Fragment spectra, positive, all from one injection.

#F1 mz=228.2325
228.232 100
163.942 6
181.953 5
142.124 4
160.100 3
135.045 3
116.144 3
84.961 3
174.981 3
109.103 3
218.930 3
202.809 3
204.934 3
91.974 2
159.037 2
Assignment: The ion is C14H30NO+. A better scan would help confirm this. Eluted at 175 s.

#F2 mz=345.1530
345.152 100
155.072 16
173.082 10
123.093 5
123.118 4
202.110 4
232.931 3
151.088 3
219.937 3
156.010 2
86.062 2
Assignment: Possibly a dimer of the ion at 173.082. Low-mass fragments fit 123.118 C9H15+, 123.093 C7H11N2+, 86.062 C4H8NO+. Eluted at 175 s.

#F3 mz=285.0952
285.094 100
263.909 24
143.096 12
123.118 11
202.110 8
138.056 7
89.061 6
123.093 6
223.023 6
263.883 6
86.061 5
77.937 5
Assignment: Tentative composition C11H18NaO7+. Another ion of the same compound would help confirm this. Eluted at 177 s.

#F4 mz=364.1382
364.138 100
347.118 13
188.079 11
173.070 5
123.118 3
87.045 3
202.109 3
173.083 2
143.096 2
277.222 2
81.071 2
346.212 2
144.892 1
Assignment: Low-mass fragments fit 123.118 C9H15+, 87.045 C4H7O2+, 81.071 C6H9+. Eluted at 177 s.

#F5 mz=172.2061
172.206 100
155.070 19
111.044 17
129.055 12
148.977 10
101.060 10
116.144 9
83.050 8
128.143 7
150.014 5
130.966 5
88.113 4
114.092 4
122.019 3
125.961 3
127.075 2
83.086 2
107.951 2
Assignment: Tentative composition C11H26N+. The call may need more than this one scan. Eluted at 178 s.

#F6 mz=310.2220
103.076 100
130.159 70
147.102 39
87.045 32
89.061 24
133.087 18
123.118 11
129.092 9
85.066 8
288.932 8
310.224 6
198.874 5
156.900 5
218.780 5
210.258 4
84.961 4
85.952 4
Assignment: The ion is C14H32NO6+. A better scan would help confirm this. Confidence 0.93. Eluted at 182 s.
Fragment ions: 310.224 = C14H32NO6+ precursor | 147.102 = C7H15O3+ | 133.087 = C6H13O3+ | 129.092 = C7H13O2+ | 123.118 = C9H15+ | 103.076 = C5H11O2+ | 89.061 = C4H9O2+ | 87.045 = C4H7O2+ | 85.066 = C5H9O+

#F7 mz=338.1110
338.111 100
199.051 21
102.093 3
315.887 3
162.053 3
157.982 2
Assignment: Formula candidates: C13H24NO5S2+ (85% of fragment height). Eluted at 184 s.

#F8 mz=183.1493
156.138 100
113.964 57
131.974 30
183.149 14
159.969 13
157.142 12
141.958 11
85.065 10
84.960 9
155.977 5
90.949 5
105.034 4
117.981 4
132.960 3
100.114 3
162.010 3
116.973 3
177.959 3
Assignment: The ion is C10H19N2O+. A better scan would help confirm this. Eluted at 186 s.

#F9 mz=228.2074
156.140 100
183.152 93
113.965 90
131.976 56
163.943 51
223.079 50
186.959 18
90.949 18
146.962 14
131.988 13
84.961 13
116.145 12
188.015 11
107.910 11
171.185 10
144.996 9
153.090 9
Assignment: Tentative composition C12H26N3O+. A better scan would help confirm this. Eluted at 186 s.

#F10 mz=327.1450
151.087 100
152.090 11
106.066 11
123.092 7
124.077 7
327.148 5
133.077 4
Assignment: Tentative composition C16H23O7+. Another ion of the same compound would help confirm this. Much of the strong signal is not assigned to this ion. Eluted at 186 s.

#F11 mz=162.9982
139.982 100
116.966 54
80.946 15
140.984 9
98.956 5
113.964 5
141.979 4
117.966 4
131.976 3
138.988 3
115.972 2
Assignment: Likely inorganic or metal-containing ion. Confidence 0.80. Eluted at 187 s.

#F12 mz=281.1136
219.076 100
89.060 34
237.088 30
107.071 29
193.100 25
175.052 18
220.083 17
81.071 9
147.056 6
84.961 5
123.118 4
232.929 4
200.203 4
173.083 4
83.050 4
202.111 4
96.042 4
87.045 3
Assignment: The ion is C13H17N2O5+. A better scan would help confirm this. Confidence 0.92. Eluted at 189 s.
Fragment ions: 237.088 = C11H13N2O4+ loss of C2H4O | 219.076 = C11H11N2O3+ loss of C2H6O2 | 175.052 = C9H7N2O2+ | 147.056 = C8H7N2O+ | 123.118 = C9H15+ | 107.071 = C4H11O3+ | 89.060 = C4H9O2+ | 81.071 = C6H9+
Chance of each structure: Cc1ccc(NC(=O)OCCO)cc1NC(=O)OCCO as [M+H-H2O]+, p=0.27 | C=COC(=O)Nc1cc(NC(=O)OCCO)ccc1C as [M+H]+ (in silico), p=0.03 | something else, p=0.70

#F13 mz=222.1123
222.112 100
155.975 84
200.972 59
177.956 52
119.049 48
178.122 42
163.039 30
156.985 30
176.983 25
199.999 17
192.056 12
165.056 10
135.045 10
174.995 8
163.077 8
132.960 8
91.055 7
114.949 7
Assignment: The ion is C12H16NO3+. Much of the strong signal is not assigned to this ion. Eluted at 189 s.

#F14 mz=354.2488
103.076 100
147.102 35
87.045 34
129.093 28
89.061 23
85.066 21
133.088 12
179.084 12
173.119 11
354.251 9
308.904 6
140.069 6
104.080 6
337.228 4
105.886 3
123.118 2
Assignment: C16H36NO7+; most likely C16H32O7 as [M+NH4]+. No structure assigned. Confidence 0.86. Eluted at 190 s.
Fragment ions: 354.251 = C16H36NO7+ precursor | 173.119 = C9H17O3+ | 147.102 = C7H15O3+ | 133.088 = C6H13O3+ | 129.093 = C7H13O2+ | 103.076 = C5H11O2+ | 89.061 = C4H9O2+ | 87.045 = C4H7O2+ | 85.066 = C5H9O+

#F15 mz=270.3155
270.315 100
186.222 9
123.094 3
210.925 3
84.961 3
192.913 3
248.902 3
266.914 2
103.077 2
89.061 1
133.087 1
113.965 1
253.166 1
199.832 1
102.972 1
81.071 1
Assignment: Tentative composition C18H40N+. A better scan would help confirm this. Eluted at 190 s.

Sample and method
Organism: Homo sapiens
Acquired on: Q Exactive
Preparation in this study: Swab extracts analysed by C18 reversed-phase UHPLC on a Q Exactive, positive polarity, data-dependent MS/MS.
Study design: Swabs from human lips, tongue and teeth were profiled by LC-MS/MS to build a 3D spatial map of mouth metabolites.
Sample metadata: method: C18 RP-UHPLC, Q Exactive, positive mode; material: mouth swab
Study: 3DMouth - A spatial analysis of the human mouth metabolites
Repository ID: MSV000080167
